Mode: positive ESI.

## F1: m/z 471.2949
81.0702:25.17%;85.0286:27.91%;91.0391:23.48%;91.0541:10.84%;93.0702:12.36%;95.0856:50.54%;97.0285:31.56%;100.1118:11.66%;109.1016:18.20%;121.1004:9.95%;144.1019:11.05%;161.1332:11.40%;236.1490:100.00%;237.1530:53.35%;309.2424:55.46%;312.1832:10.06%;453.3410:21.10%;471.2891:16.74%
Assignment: Possibly a dimer of the ion at 236.1490. Neutral losses: C6H10O5 to 309.2424. Fragments with one fitting formula: 161.1332 C12H17+, 121.1004 C9H13+, 109.1016 C8H13+, 100.1118 C6H14N+, 95.0856 C7H11+, 93.0702 C7H9+, 91.0541 C7H7+, 91.0391 C3H7O3+, 85.0286 C4H5O2+, 81.0702 C6H9+. No formula scored well. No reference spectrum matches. RT 4.5 min.

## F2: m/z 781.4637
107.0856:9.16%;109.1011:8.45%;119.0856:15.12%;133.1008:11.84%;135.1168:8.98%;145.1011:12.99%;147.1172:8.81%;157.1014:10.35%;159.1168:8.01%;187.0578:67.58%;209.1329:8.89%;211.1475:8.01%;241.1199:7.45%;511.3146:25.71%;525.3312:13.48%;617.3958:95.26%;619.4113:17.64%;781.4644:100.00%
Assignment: Neutral losses: C6H10O5 to 619.4113. Fragments with one fitting formula: 159.1168 C12H15+, 157.1014 C12H13+, 147.1172 C11H15+, 145.1011 C11H13+, 135.1168 C10H15+, 133.1008 C10H13+, 119.0856 C9H11+, 109.1011 C8H13+, 107.0856 C8H11+. No formula scored well. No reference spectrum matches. RT 7.0 min.

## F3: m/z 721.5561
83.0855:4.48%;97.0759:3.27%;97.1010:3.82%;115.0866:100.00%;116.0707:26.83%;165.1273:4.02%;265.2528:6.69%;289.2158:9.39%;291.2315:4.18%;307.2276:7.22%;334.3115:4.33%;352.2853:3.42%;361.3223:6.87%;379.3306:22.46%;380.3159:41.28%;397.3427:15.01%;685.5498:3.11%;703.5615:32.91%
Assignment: Fragments with one fitting formula: 116.0707 C5H10NO2+, 115.0866 C5H11N2O+. No formula scored well. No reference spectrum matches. RT 7.9 min.

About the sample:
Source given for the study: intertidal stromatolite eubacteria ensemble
Instrument: Q Exactive
Preparation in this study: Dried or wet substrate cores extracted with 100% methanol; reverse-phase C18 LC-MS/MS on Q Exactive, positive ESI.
This injection: time: day 1; core depth: top; material: stromatolite substrate core; method: C18 reverse phase, positive ESI, Q Exactive; extract: methanol (100%); setting: Middle of pool
Title: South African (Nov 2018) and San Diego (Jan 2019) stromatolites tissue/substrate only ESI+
